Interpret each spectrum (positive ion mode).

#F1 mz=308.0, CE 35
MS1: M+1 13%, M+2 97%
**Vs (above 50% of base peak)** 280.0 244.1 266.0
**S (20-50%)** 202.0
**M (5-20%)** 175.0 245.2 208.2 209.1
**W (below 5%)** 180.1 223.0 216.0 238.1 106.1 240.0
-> Reads as inorganic or metal-containing ion. A better scan would help confirm this. (p = 0.78). It comes off at 141 s.

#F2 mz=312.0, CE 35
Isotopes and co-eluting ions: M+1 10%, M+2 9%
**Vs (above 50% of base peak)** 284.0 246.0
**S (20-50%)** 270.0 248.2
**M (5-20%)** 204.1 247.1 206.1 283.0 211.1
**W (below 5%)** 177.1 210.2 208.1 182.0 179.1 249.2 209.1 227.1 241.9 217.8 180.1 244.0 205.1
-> Reads as inorganic or metal-containing ion. A better scan would help confirm this. (p = 0.78). It comes off at 141 s.

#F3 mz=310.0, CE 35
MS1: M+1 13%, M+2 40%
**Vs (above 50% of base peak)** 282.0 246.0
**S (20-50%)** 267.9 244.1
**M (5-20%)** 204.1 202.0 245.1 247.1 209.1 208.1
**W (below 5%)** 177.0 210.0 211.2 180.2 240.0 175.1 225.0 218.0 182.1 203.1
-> Reads as inorganic or metal-containing ion. A better scan would help confirm this. (p = 0.78). It comes off at 139 s.

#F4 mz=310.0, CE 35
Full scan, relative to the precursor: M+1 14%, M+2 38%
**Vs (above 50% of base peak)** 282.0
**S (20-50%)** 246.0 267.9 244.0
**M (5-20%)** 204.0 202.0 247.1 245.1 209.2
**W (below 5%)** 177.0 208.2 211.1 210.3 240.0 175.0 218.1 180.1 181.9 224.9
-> Reads as inorganic or metal-containing ion. A better scan would help confirm this. (p = 0.78). It comes off at 135 s.

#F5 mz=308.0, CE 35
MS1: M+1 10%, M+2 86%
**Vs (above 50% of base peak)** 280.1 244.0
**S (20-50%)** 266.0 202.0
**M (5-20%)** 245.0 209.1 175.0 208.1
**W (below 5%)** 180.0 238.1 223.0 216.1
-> Reads as inorganic or metal-containing ion. A better scan would help confirm this. (p = 0.78). It comes off at 135 s.

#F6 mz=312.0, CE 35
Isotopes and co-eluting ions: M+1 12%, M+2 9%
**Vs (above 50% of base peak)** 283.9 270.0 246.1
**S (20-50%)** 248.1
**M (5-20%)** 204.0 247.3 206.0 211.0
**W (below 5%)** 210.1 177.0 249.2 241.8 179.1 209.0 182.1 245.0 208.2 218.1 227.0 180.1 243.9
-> Reads as inorganic or metal-containing ion. A better scan would help confirm this. (p = 0.78). It comes off at 143 s.

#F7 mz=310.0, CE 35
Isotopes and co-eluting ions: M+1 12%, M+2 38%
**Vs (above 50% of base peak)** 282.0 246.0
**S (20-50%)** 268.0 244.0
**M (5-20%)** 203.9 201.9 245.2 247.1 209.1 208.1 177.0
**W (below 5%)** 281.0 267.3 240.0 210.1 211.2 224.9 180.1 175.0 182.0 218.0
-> Reads as inorganic or metal-containing ion. A better scan would help confirm this. (p = 0.78). It comes off at 142 s.

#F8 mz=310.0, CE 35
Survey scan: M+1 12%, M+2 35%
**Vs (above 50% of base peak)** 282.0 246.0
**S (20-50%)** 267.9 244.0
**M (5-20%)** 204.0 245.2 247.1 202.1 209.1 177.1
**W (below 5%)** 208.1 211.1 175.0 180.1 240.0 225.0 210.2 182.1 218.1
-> Reads as inorganic or metal-containing ion. A better scan would help confirm this. (p = 0.78). It comes off at 134 s.

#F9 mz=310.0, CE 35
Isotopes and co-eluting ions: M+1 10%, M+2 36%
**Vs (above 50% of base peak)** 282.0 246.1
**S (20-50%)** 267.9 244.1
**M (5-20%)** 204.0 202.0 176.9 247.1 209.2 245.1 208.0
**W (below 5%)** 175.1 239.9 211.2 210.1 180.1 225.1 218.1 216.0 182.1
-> Reads as inorganic or metal-containing ion. A better scan would help confirm this. (p = 0.78). It comes off at 141 s.

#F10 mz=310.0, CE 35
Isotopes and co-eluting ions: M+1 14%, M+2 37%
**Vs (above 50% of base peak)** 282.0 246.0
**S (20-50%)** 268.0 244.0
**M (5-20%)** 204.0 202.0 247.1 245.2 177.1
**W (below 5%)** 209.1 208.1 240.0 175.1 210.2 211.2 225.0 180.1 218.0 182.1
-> Reads as inorganic or metal-containing ion. A better scan would help confirm this. (p = 0.78). It comes off at 136 s.

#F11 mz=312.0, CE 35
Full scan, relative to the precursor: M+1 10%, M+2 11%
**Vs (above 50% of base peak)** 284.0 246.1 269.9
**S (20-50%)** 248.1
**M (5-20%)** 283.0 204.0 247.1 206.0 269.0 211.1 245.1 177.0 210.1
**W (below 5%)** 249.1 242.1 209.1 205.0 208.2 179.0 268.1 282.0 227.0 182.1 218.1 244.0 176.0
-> Reads as inorganic or metal-containing ion. A better scan would help confirm this. (p = 0.78). It comes off at 137 s.

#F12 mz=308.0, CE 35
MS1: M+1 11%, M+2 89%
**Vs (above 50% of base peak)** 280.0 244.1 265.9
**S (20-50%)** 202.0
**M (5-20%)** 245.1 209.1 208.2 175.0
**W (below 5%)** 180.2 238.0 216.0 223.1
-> Reads as inorganic or metal-containing ion. A better scan would help confirm this. (p = 0.78). It comes off at 136 s.

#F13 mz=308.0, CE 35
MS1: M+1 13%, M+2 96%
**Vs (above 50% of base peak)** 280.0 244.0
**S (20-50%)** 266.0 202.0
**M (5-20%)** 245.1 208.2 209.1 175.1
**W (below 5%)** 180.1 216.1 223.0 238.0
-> Reads as inorganic or metal-containing ion. A better scan would help confirm this. (p = 0.78). It comes off at 139 s.

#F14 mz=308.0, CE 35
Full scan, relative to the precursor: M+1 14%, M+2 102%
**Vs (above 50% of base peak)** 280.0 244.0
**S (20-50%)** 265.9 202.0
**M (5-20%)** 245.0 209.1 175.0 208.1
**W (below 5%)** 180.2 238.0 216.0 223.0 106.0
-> Reads as inorganic or metal-containing ion. A better scan would help confirm this. (p = 0.78). It comes off at 138 s.

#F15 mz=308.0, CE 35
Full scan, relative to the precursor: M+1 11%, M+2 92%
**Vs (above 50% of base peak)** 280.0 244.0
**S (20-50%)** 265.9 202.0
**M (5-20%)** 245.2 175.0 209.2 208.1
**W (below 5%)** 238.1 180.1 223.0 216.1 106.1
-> Reads as inorganic or metal-containing ion. A better scan would help confirm this. (p = 0.78). It comes off at 142 s.

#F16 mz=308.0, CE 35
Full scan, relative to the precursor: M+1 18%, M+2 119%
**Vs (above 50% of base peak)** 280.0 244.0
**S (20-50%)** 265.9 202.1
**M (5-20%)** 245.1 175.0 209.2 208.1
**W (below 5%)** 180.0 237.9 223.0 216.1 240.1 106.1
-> Reads as inorganic or metal-containing ion. A better scan would help confirm this. (p = 0.78). It comes off at 144 s.

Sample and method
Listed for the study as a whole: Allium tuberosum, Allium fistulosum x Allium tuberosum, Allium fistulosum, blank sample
Acquired on: LTQ-FT (Thermo Fisher Scientific)
This injection: tissue: leaf; organism: Allium fistulosum; cultivar: Nissatonegi
Dataset: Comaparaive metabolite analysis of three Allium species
